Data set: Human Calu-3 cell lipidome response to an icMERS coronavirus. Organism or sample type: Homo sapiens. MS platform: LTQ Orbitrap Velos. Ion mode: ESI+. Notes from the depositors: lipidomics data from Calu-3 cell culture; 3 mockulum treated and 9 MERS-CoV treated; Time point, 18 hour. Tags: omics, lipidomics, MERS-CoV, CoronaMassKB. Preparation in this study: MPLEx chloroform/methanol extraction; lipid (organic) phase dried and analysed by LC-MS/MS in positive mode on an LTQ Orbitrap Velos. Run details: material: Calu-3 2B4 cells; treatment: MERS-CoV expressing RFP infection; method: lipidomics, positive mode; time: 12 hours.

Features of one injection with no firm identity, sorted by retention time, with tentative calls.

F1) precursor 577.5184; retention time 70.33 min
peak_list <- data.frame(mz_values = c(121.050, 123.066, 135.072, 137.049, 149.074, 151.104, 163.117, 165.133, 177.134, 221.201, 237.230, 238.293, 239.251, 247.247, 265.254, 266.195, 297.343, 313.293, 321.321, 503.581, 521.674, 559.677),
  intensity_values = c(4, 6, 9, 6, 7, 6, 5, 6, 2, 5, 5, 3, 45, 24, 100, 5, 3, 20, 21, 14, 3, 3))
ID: Tentative composition C37H69O4+.

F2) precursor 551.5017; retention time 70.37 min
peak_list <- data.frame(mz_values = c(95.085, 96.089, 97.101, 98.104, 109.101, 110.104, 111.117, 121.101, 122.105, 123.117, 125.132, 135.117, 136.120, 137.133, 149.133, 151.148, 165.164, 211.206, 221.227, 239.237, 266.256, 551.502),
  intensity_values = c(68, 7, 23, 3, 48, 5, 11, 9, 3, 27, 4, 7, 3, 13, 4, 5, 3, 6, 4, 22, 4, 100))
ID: Tentative composition C35H67O4+. This scan alone may not settle the call. Confidence 0.87.
Peaks: 95.085: C7H11+ | 97.101: C7H13+ | 109.101: C8H13+ | 111.117: C8H15+ | 121.101: C9H13+ | 123.117: C9H15+ | 125.132: C9H17+ | 135.117: C10H15+ | 137.133: C10H17+ | 149.133: C11H17+ | 151.148: C11H19+ | 165.164: C12H21+ | 211.206: C14H27O+ | 221.227: C16H29+ | 239.237: C16H31O+ | 551.502: C35H67O4+ (precursor)

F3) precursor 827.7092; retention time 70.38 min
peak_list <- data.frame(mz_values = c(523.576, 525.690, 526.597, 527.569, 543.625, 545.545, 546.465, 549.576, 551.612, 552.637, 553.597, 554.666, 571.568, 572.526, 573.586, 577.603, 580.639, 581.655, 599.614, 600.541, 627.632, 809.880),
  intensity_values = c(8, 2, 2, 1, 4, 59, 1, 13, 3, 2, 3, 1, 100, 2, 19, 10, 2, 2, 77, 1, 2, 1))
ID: Ion formula C51H96NaO6+; adduct and structure open. This scan alone may not settle the call.

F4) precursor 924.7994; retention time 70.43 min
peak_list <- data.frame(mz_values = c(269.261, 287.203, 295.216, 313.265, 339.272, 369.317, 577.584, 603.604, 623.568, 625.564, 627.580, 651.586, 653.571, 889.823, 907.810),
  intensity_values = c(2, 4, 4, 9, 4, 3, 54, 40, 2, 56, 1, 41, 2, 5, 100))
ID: Tentative composition C59H106NO6+. This scan alone may not settle the call.

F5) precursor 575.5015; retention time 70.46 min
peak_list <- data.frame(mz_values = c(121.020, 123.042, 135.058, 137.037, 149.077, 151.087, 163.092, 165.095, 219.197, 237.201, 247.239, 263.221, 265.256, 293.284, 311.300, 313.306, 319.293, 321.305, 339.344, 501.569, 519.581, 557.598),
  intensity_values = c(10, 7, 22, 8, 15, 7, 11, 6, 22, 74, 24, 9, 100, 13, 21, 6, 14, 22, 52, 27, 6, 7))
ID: Tentative composition C37H67O4+. This scan alone may not settle the call. Much of the strong signal is not assigned to this ion.

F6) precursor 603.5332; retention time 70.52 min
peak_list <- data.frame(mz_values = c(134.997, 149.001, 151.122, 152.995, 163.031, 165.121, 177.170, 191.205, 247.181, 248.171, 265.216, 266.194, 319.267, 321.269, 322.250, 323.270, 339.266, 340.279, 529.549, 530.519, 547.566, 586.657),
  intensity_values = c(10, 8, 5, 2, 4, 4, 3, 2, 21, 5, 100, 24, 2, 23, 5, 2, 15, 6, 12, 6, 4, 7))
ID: Ion formula C39H71O4+; adduct and structure open. This scan alone may not settle the call.

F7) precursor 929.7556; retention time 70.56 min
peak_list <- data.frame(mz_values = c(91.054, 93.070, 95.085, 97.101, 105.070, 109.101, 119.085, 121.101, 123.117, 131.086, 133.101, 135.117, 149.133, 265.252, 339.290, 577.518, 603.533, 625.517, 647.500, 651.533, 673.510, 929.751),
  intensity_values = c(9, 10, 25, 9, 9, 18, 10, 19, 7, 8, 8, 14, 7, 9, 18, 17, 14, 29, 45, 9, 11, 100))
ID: By mass alone: 149.133 C11H17+, 135.117 C10H15+, 133.101 C10H13+, 131.086 C10H11+, 123.117 C9H15+, 121.101 C9H13+, 119.085 C9H11+, 109.101 C8H13+, 105.070 C8H9+, 97.101 C7H13+, 95.085 C7H11+, 93.070 C7H9+, 91.054 C7H7+. Possible markers: 91.054 (benzyl or tropylium). Formula: undetermined. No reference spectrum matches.

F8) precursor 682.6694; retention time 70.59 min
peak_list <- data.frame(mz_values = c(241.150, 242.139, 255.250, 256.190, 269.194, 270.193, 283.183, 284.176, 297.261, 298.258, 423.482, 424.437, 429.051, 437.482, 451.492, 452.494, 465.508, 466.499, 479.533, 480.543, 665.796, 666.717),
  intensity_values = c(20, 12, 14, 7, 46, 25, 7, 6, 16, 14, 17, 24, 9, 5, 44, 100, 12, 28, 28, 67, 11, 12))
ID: Tentative composition C43H88NO4+.

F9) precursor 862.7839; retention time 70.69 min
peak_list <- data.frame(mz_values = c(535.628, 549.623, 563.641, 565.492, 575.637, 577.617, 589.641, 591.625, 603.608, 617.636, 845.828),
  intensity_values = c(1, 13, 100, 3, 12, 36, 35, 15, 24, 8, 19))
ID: Tentative composition C54H104NO6+.

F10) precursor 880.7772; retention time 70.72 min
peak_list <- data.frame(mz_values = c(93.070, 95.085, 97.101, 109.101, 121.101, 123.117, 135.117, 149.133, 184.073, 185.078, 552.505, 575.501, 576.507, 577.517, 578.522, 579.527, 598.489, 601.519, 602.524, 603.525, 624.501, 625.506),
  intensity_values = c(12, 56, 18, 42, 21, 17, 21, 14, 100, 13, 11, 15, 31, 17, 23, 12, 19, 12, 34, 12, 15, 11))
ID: By mass alone: 135.117 C10H15+, 123.117 C9H15+, 121.101 C9H13+, 109.101 C8H13+, 97.101 C7H13+, 95.085 C7H11+, 93.070 C7H9+. Formula: undetermined. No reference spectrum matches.

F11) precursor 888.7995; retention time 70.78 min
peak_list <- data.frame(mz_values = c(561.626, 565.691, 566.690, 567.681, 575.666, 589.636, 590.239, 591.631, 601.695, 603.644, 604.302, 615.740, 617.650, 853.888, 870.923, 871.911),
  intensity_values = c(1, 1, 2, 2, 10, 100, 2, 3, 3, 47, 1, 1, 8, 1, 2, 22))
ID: Tentative composition C56H106NO6+.

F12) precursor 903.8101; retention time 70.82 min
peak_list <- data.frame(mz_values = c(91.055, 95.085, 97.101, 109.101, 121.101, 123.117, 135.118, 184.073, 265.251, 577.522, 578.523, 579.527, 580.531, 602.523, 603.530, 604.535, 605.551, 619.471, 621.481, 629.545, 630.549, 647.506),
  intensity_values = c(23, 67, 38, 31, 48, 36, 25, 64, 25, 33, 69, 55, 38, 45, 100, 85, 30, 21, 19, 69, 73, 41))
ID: By mass alone: 123.117 C9H15+, 121.101 C9H13+, 109.101 C8H13+, 97.101 C7H13+, 95.085 C7H11+, 91.055 C7H7+. Possible markers: 91.055 (benzyl or tropylium). Formula: undetermined. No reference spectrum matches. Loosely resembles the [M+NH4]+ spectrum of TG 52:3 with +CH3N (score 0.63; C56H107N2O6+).

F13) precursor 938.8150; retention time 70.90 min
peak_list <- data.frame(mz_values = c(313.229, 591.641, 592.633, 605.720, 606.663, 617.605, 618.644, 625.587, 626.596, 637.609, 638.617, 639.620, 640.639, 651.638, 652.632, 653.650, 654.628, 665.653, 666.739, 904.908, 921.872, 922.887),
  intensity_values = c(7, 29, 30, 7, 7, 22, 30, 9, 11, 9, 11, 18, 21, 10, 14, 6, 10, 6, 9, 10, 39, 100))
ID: Tentative composition C60H108NO6+.

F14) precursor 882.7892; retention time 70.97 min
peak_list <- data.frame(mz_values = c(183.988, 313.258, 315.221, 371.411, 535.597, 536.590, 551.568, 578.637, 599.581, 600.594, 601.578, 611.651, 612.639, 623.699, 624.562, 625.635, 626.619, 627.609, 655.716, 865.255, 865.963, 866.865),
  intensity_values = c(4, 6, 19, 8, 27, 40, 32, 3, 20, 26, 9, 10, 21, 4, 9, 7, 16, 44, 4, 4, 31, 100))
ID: Tentative composition C57H104NO5+. This scan alone may not settle the call.

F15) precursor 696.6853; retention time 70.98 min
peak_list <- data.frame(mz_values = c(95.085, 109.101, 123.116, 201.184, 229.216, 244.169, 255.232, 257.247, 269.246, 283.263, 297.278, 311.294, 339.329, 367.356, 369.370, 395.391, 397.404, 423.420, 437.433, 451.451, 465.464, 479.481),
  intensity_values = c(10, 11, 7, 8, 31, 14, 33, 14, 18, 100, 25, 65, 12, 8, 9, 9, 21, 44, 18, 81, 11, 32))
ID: [M+NH4]+ of C44H86O4; a weak lead is dinonadecan-9-yl hexanedioate, CCCCCCCCCCC(CCCCCCCC)OC(=O)CCCCC(=O)OC(CCCCCCCC)CCCCCCCCCC or something close to it. Confidence 0.51.
Peaks: 95.085: C7H11+ | 109.101: C8H13+ | 123.116: C9H15+ | 201.184: C12H25O2+ | 229.216: C14H29O2+ | 255.232: C16H31O2+ | 257.247: C16H33O2+ | 283.263: C18H35O2+ | 297.278: C19H37O2+ | 311.294: C20H39O2+ | 367.356: C24H47O2+ | 397.404: C26H53O2+ | 423.420: C28H55O2+ | 437.433: C29H57O2+ | 451.451: C30H59O2+ | 479.481: C32H63O2+

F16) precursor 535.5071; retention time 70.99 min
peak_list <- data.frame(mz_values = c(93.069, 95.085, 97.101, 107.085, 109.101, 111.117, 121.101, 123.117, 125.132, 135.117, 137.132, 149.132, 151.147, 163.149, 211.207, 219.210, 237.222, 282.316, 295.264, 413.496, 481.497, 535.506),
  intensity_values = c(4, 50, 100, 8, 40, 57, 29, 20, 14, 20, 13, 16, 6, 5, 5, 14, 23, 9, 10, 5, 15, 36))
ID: Tentative composition C35H67O3+. Confidence 0.58.
Peaks: 93.069: C7H9+ | 95.085: C7H11+ | 97.101: C7H13+ | 107.085: C8H11+ | 109.101: C8H13+ | 111.117: C8H15+ | 121.101: C9H13+ | 123.117: C9H15+ | 125.132: C9H17+ | 135.117: C10H15+ | 137.132: C10H17+ | 149.132: C11H17+ | 151.147: C11H19+ | 163.149: C12H19+ | 219.210: C16H27+ | 237.222: C16H29O+ | 295.264: C19H35O2+ | 481.497: C32H65O2+ (C3H2O lost) | 535.506: C35H67O3+ (precursor)

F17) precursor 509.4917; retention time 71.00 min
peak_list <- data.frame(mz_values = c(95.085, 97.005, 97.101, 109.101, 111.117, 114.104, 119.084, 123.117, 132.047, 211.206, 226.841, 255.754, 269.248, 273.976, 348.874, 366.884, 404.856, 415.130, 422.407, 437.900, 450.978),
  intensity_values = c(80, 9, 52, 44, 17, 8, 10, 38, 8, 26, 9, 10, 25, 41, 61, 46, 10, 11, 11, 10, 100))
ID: By mass alone: 123.117 C9H15+, 111.117 C8H15+, 109.101 C8H13+, 97.101 C7H13+, 95.085 C7H11+. Formula: undetermined. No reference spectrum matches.

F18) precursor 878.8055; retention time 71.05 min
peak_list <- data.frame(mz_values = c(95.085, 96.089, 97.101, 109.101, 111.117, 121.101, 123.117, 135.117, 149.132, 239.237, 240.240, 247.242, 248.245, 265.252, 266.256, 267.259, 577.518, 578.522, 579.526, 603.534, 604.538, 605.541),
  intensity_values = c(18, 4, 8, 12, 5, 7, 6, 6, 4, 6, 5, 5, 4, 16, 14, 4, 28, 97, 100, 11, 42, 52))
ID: By mass alone: 135.117 C10H15+, 123.117 C9H15+, 121.101 C9H13+, 109.101 C8H13+, 97.101 C7H13+, 95.085 C7H11+. Formula: undetermined. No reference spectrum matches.

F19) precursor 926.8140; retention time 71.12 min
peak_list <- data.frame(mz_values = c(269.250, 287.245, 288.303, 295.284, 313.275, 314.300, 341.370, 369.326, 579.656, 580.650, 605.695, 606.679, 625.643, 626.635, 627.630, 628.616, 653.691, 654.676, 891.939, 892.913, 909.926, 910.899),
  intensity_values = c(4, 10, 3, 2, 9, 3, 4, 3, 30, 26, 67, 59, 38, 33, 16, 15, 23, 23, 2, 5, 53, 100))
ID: Tentative composition C59H108NO6+.

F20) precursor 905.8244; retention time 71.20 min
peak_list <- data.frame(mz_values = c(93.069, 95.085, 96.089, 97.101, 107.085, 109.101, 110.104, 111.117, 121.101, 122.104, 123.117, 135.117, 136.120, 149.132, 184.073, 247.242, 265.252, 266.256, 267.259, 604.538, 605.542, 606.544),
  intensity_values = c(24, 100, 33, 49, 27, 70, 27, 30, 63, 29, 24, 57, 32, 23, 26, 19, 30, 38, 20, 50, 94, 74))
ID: Tentative composition C56H109N2O6+. Another ion of the same compound would help confirm this. Confidence 0.59.
Peaks: 93.069: C7H9+ | 95.085: C7H11+ | 97.101: C7H13+ | 107.085: C8H11+ | 109.101: C8H13+ | 111.117: C8H15+ | 121.101: C9H13+ | 123.117: C9H15+ | 135.117: C10H15+ | 149.132: C11H17+ | 184.073: C9H12O4+• | 247.242: C18H31+ | 265.252: C18H33O+ | 606.544: C38H72NO4+

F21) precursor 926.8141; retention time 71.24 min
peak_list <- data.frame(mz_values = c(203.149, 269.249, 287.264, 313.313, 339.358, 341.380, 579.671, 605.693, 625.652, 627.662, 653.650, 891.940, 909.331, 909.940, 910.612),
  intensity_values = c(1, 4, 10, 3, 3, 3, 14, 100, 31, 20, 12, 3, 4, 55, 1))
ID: Tentative composition C59H108NO6+.

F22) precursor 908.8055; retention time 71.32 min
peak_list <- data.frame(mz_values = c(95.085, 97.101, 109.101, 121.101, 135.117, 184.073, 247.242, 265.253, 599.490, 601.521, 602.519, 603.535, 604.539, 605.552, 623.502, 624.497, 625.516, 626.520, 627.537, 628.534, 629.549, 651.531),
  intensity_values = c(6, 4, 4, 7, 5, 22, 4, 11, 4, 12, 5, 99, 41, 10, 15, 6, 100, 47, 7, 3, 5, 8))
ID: Tentative composition C59H106NO5+. Another ion of the same compound would help confirm this. Confidence 0.69.
Peaks: 95.085: C7H11+ | 109.101: C8H13+ | 121.101: C9H13+ | 135.117: C10H15+ | 184.073: C9H12O4+• | 247.242: C18H31+ | 265.253: C18H33O+ | 601.521: C39H69O4+ | 603.535: C39H71O4+ | 605.552: C39H73O4+ | 623.502: C41H67O4+ | 624.497: C40H66NO4+ | 625.516: C41H69O4+ | 627.537: C41H71O4+ | 629.549: C41H73O4+
